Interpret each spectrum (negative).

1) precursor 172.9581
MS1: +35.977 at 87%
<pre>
[76.9702, 288] (CHO2S- (CH4O3S lost))
[136.9372, 32]
[154.9477, 999] (C2H3O4S2- (H2O lost))
[172.9590, 45] (C2H5O5S2- (precursor))
</pre>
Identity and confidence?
Ion formula probably C2H5O5S2-. This ion alone may not settle the call. (p = 0.70). Eluted at 16.8 min. Energy setting: 77.

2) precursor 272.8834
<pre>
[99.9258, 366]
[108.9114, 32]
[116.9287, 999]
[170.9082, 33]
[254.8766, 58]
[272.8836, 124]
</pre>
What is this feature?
Reads as inorganic or metal-containing ion. A better scan would help confirm this. (p = 0.78). Eluted at 16.8 min. Energy setting: 77.

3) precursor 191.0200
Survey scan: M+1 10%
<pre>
[85.0300, 553] (C4H5O2-)
[87.0087, 395] (C3H3O3-)
[111.0093, 999] (C5H3O3- (CH4O4 lost))
[124.0370, 327]
</pre>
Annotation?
Tentatively Citric acid, O=C(O)CC(O)(CC(=O)O)C(=O)O (C6H8O7, [M-H]-). (p = 0.69). Eluted at 16.8 min. Energy setting: 77.
Possible structures for C6H8O7 [M-H]- (probability): Citric acid, O=C(O)CC(O)(CC(=O)O)C(=O)O: 69%; 2-[(3R)-3,5,5-trihydroxy-2-oxooxolan-3-yl]acetic acid, O=C(O)CC1(O)CC(O)(O)OC1=O: 5%; 2-(dioxiran-3-ylmethyl)-2-hydroxybutanedioic acid, O=C(O)CC(O)(CC1OO1)C(=O)O: 4%; other: 22%

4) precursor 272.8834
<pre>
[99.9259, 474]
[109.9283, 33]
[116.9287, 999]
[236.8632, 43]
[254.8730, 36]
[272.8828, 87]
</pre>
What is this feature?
Reads as inorganic or metal-containing ion. A better scan would help confirm this. (p = 0.78). Eluted at 16.8 min. Energy setting: 77.

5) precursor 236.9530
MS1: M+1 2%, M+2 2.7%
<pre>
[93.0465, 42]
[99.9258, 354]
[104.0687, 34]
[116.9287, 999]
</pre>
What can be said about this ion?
Reads as inorganic or metal-containing ion. A better scan would help confirm this. (p = 0.78). Eluted at 16.8 min. Energy setting: 77.

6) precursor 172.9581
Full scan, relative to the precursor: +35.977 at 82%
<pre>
[76.9703, 282] (CHO2S- (CH4O3S lost))
[136.9371, 54] (C2HO3S2- (2 H2O lost))
[154.9476, 999] (C2H3O4S2- (H2O lost))
[172.9583, 51] (C2H5O5S2- (precursor))
</pre>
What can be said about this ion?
Ion formula probably C2H5O5S2-. This ion alone may not settle the call. (p = 0.70). Eluted at 16.8 min. Energy setting: 77.

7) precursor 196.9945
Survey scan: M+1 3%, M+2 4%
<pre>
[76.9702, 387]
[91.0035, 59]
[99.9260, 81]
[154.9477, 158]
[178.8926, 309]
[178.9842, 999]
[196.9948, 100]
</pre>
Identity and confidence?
Reads as inorganic or metal-containing ion. (p = 0.80). Eluted at 16.8 min. Energy setting: 77.

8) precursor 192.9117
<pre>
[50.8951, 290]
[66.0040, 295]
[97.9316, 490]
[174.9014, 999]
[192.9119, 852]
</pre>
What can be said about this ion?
Reads as inorganic or metal-containing ion. (p = 0.65). Eluted at 16.8 min. Energy setting: 77.

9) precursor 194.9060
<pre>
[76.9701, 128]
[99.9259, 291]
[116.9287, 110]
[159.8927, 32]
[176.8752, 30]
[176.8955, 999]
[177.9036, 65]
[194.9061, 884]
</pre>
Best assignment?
Reads as inorganic or metal-containing ion. (p = 0.80). Eluted at 16.8 min. Energy setting: 77.

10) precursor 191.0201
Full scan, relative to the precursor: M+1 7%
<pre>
[85.0302, 494] (C4H5O2-)
[87.0089, 754] (C3H3O3-)
[111.0092, 999] (C5H3O3- (CH4O4 lost))
[141.1674, 386]
</pre>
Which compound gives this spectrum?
Tentatively Citric acid, O=C(O)CC(O)(CC(=O)O)C(=O)O or a related isomer (C6H8O7, [M-H]-). (p = 0.65). Eluted at 16.8 min. Energy setting: 77.
Possible structures for C6H8O7 [M-H]- (probability): Citric acid, O=C(O)CC(O)(CC(=O)O)C(=O)O: 34%; 2-(dioxiran-3-ylmethyl)-2-hydroxybutanedioic acid, O=C(O)CC(O)(CC1OO1)C(=O)O: 6%; 2-[(3R)-3,5,5-trihydroxy-2-oxooxolan-3-yl]acetic acid, O=C(O)CC1(O)CC(O)(O)OC1=O: 5%; other: 55%

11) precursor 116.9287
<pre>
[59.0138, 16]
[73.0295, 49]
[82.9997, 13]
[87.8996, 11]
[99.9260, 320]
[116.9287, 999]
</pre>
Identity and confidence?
No formula scored well. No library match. Eluted at 16.8 min. Energy setting: 77.

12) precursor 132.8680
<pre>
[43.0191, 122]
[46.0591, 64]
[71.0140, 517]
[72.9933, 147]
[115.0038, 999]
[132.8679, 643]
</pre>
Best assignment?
No formula scored well. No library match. The spectrum may be mixed. Eluted at 16.8 min. Energy setting: 77.

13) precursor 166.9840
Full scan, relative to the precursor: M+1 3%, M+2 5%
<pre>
[68.0548, 147]
[76.9702, 293] (CHO2S- (C3H6OS lost))
[115.8878, 146]
[120.9424, 180] (C2HO2S2- (C2H6O lost))
[148.9735, 999] (C4H5O2S2- (H2O lost))
[166.9841, 838] (C4H7O3S2- (precursor))
</pre>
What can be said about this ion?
Ion formula probably C4H7O3S2-. (p = 0.84). Eluted at 16.8 min. Energy setting: 77.
Possible structures for C4H8O3S2 [M-H]- (probability): 2,3-bis(sulfanyl)oxolane-2,4-diol, OC1COC(O)(S)C1S: 7%; CSS(=O)(=O)C=CCO (in silico): 5%; other: 88%

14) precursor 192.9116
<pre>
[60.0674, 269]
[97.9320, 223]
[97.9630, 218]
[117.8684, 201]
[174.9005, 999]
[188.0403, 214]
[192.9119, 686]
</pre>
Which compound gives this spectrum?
Reads as inorganic or metal-containing ion. (p = 0.80). Eluted at 16.8 min. Energy setting: 77.

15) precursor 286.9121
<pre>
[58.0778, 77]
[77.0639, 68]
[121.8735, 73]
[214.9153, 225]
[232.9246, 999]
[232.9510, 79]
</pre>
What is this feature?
Reads as inorganic or metal-containing ion. A better scan would help confirm this. (p = 0.78). Eluted at 16.8 min. Energy setting: 77.

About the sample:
Acquired on: Thermo Orbitrap Exploris 240
Run type: blank
Run details: material: Bacterial cells
Data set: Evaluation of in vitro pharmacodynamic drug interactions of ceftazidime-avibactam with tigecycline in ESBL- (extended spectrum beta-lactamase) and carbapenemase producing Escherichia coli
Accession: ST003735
